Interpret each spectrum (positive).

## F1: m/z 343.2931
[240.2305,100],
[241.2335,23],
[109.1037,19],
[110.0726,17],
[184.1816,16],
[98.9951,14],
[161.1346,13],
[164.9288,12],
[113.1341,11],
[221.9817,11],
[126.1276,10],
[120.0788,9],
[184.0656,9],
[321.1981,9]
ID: Ion formula probably C19H39N2O3+. Retention 266 s.

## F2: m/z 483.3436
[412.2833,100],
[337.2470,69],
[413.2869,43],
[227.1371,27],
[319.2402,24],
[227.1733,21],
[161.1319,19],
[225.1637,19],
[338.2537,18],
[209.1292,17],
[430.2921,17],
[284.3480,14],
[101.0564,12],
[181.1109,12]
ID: [M+NH4]+ of C26H43NO6; a weak lead is glycocholic acid, CC(CCC(=O)NCC(=O)O)C1CCC2C3C(O)CC4CC(O)CCC4(C)C3CC(O)C12C or something close to it. Retention 270 s.

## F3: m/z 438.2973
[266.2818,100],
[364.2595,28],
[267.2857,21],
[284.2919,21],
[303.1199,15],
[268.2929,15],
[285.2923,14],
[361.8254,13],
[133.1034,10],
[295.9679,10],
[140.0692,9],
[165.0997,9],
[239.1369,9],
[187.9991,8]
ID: Ion formula C21H45NO6P+; adduct and structure open. Retention 360 s.

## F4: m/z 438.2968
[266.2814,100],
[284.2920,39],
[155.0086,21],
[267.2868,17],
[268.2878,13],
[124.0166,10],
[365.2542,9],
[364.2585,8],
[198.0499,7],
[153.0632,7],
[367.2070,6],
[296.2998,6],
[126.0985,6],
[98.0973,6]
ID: Ion formula C21H45NO6P+; adduct and structure open. Retention 367 s.

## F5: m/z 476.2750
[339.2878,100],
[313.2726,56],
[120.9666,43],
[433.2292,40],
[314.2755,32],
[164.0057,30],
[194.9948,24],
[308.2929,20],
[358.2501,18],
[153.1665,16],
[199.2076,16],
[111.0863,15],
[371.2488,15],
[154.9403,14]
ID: Ion formula probably C21H44NNaO7P+. Retention 368 s.

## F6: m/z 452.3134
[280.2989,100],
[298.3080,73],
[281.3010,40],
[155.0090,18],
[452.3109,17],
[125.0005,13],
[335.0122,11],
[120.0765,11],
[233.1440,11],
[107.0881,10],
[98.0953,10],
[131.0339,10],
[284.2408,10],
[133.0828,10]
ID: Ion formula probably C22H47NO6P+. Retention 395 s.

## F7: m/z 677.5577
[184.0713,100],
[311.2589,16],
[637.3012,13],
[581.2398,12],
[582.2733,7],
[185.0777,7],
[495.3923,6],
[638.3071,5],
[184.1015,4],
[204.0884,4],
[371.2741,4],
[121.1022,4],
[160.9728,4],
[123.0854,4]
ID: Ion formula probably C37H78N2O6P+. Retention 466 s.

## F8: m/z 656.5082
[225.0747,100] = C11H13O5+,
[243.0841,16],
[226.0751,13],
[264.1223,10] = C14H18NO4+,
[207.0637,9],
[179.0688,7],
[225.1092,5],
[161.0573,4],
[227.0861,4],
[356.2131,3],
[189.0582,3],
[217.9461,3],
[337.2213,3]
ID: Likely formula C37H66O8 ([M+NH4]+, ion C37H70NO8+). Retention 613 s.

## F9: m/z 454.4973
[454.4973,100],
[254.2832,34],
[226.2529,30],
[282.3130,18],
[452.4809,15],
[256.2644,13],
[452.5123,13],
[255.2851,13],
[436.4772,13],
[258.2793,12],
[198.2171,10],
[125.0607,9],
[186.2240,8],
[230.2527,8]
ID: Ion formula probably C30H64NO+. This scan alone may not settle the call. Retention 626 s.

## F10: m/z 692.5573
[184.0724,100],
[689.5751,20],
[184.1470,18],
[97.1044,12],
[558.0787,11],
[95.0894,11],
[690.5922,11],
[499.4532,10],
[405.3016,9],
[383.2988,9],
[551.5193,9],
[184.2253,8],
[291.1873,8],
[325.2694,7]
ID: Likely the lipid LPC 30:0 (C38H78NO7P, [M+H]+). Retention 636 s.

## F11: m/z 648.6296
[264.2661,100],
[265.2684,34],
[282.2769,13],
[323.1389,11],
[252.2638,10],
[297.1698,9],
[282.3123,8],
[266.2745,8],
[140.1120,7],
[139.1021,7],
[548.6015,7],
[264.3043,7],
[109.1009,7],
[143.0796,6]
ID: Ion formula probably C42H82NO3+. Retention 753 s.

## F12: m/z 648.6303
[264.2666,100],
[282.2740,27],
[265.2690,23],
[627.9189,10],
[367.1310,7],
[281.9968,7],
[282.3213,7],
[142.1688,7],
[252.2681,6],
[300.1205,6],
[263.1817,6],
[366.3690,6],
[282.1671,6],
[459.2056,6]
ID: Ion formula C42H82NO3+; adduct and structure open. Retention 754 s.

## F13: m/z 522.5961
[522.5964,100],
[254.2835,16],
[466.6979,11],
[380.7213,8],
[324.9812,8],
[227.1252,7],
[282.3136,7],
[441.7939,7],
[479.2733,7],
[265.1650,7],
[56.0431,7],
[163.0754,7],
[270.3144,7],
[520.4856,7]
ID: Ion formula probably C36H76N+. Retention 783 s.

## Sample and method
Organism: Homo sapiens
Acquired on: maXis
Preparation in this study: Sputum metabolites extracted with ethyl acetate and methanol; LC-MS/MS on a maXis qTOF; molecular networking in GNPS.
Study design: Sputum samples from a single cystic fibrosis patient were collected under a rapid response clinic during acute exacerbation events. The metabolomes of sputum at different collection times are profiled to track changes in the lung microbial and host metabolites.
Sample metadata: material: sputum; clinical group: cystic fibrosis
Data set: Rapid Response CF94
Repository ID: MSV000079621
